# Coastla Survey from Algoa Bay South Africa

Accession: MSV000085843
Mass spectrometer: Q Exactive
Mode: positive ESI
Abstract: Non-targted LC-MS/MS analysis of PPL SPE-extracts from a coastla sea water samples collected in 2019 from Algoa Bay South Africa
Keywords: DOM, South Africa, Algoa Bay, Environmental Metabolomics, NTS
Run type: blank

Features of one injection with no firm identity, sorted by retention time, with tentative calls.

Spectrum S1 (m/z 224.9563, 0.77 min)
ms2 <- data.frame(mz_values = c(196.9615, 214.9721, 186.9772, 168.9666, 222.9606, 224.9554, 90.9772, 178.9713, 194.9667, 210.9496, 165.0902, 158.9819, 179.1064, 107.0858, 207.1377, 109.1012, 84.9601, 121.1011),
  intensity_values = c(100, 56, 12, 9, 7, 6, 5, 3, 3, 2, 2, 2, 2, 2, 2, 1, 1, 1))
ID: Reads as inorganic or metal-containing ion.

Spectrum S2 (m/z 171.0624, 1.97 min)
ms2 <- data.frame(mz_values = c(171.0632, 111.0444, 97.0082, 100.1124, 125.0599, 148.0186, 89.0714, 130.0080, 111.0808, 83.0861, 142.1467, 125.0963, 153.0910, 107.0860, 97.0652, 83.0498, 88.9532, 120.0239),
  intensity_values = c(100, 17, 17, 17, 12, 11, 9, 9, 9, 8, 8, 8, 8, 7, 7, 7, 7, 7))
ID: Ion C6H12NaO4+, likely [M+Na]+ of C6H12O4; structure open.

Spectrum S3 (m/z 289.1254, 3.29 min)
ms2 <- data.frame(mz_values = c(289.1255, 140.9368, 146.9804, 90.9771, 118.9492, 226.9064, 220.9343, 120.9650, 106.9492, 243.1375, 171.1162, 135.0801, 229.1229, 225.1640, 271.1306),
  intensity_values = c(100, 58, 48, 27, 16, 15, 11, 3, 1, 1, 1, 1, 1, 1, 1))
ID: Composition C11H22NaO7+; not identified further. This ion alone may not settle the call. Much of the strong signal is not assigned to this ion.

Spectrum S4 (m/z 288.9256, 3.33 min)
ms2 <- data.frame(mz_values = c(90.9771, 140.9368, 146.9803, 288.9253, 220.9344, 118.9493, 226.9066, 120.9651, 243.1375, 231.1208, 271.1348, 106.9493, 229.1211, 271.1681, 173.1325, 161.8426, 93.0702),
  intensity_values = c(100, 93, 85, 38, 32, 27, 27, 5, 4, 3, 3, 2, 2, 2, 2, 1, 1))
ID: Reads as inorganic or metal-containing ion.

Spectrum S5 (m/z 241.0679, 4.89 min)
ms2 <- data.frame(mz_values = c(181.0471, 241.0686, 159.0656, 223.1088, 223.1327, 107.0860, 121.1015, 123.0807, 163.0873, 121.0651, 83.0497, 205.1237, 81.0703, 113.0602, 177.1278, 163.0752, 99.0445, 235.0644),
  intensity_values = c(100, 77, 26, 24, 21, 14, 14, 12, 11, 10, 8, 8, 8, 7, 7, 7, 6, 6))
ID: Ion C9H14NaO6+, likely [M+Na]+ of C9H14O6; structure open.
Fragment ions: 81.0703 = C6H9+ | 83.0497 = C5H7O+ | 99.0445 = C5H7O2+ | 113.0602 = C6H9O2+ | 121.0651 = C8H9O+ | 123.0807 = C8H11O+ | 159.0656 = C7H11O4+ (loss of C2H3NaO2) | 181.0471 = C7H10NaO4+ (loss of C2H4O2) | 241.0686 = C9H14NaO6+ (precursor)
Chance of each structure for C9H14O6 [M+Na]+: triacetin, CC(=O)OCC(COC(C)=O)OC(C)=O: 0.39 | not listed: 0.61

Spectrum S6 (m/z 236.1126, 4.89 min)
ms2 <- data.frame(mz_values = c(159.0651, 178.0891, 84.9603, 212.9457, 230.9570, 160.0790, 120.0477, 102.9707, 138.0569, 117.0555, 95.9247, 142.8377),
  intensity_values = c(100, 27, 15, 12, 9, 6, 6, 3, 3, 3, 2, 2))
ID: [M+NH4]+ of C9H14O6, probably triacetin, CC(=O)OCC(COC(C)=O)OC(C)=O.
Fragment ions: 159.0651 = C7H11O4+ (loss of C2H7NO2)
Chance of each structure for C9H14O6 [M+NH4]+: triacetin, CC(=O)OCC(COC(C)=O)OC(C)=O: 0.75 | not listed: 0.25

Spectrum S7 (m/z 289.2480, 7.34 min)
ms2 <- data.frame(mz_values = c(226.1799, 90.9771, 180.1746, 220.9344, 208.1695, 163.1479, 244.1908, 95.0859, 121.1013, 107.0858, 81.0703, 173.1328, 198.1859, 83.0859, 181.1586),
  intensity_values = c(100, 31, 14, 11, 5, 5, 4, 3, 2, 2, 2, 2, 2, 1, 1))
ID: Ion formula probably C15H33N2O3+.
Fragment ions: 163.1479 = C12H19+ | 180.1746 = C12H22N+ | 208.1695 = C13H22NO+ (loss of C2H11NO2) | 226.1799 = C13H24NO2+ (loss of C2H9NO) | 244.1908 = C13H26NO3+ (loss of C2H7N)

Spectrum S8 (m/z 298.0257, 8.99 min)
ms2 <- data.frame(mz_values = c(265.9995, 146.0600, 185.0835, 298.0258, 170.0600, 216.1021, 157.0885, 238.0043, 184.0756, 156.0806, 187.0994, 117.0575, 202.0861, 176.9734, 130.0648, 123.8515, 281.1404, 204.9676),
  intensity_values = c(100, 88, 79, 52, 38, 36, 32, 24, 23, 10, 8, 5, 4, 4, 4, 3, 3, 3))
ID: Neutral losses: CH4O to 265.9995, C2H4O2 to 238.0043.
